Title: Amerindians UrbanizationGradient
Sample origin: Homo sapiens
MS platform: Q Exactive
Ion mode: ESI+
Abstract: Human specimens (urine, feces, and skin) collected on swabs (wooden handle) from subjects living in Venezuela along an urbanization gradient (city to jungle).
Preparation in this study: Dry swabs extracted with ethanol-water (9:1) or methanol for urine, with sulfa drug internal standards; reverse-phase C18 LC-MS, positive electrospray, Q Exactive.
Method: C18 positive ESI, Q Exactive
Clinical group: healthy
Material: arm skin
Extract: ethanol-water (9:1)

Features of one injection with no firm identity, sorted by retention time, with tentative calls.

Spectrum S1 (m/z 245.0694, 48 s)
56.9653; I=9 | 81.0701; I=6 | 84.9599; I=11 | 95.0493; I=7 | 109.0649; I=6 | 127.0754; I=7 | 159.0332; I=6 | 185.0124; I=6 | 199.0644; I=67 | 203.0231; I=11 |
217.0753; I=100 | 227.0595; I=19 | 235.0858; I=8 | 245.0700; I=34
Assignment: Likely metal adduct ion. Confidence 0.62.

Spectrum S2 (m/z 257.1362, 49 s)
89.0599; I=24 "C4H9O2+ (C7H13NaO3 lost)" | 95.0492; I=3 "C6H7O+ (C5H15NaO4 lost)" | 95.0856; I=2 "C7H11+ (C4H11NaO5 lost)" | 97.0649; I=2 "C6H9O+ (C5H13NaO4 lost)" | 99.0442; I=3 "C5H7O2+ (C6H15NaO3 lost)" | 123.0807; I=3 | 133.0862; I=15 | 140.0681; I=5 | 189.0437; I=10 | 207.0543; I=6 |
235.0196; I=3 | 239.1492; I=13 | 247.0125; I=2 | 257.1362; I=100 "C11H22NaO5+ precursor"
Assignment: Best ion formula, uncertain: C11H22NaO5+. Confidence 0.56.

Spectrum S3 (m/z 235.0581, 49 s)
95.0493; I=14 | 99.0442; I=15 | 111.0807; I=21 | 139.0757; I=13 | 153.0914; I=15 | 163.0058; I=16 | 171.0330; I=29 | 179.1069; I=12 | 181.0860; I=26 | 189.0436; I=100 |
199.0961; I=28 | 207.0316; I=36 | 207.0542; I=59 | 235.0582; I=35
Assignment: Best ion formula, uncertain: C10H12NaO5+. A better scan would help confirm this. Much of the strong signal is not assigned to this ion.

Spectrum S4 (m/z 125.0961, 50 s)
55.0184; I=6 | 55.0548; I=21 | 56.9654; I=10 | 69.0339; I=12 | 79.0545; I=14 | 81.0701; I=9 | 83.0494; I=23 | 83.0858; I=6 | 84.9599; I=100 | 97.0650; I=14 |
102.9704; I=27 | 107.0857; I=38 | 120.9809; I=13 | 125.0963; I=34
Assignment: C8H13O+; most likely C8H12O as [M+H]+. No structure assigned.

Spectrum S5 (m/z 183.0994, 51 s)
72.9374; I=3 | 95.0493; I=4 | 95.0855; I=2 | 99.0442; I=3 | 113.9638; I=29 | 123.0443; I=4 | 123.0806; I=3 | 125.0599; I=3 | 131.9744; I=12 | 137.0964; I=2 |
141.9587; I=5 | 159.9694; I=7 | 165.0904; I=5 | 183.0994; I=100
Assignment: No confident formula. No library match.

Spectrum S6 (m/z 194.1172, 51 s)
56.9654; I=8 | 58.0657; I=13 "C3H8N+ (C8H8O2 lost)" | 95.0494; I=8 "C6H7O+ (C5H9NO lost)" | 105.0701; I=6 "C8H9+ (C3H7NO2 lost)" | 118.0461; I=10 | 127.0518; I=6 | 135.0442; I=46 "C8H7O2+ (C3H9N lost)" | 135.0803; I=11 | 149.0597; I=6 "C9H9O2+ (C2H7N lost)" | 149.0962; I=6 |
153.0546; I=6 | 176.1072; I=11 "C11H14NO+ (H2O lost)" | 189.0438; I=6 | 194.1178; I=100 "C11H16NO2+ precursor"
Assignment: C11H16NO2+; most likely C11H15NO2 as [M+H]+. No structure assigned. Confidence 0.72.

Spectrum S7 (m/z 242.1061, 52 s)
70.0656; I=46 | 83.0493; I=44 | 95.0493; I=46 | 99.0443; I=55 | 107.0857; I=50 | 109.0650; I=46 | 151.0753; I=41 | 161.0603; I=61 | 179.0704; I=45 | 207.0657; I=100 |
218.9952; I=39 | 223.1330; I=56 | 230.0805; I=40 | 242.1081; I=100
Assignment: Low-mass fragments fit 107.0857 C8H11+, 70.0656 C4H8N+. Commonly read as 70.0656 (proline immonium), though other structures fit. No confident formula. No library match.

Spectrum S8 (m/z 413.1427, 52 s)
121.9317; I=3 | 140.0690; I=5 | 183.0990; I=7 "C8H16NaO3+" | 225.1097; I=5 "C10H18NaO4+ (C7H8O6 lost)" | 226.1145; I=4 | 250.0811; I=12 "C11H15NaO5+•" | 251.0885; I=13 "C11H16NaO5+ (C6H10O5 lost)" | 327.3594; I=3 | 413.1417; I=100 "C17H26NaO10+ precursor"
Assignment: C17H26NaO10+; most likely C17H26O10 as [M+Na]+. No structure assigned. Confidence 0.80.
Possible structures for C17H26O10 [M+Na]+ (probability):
0.51 COc1cc(CC(O)CO)cc(OC)c1OC1OC(CO)C(O)C(O)C1O
0.49 not listed
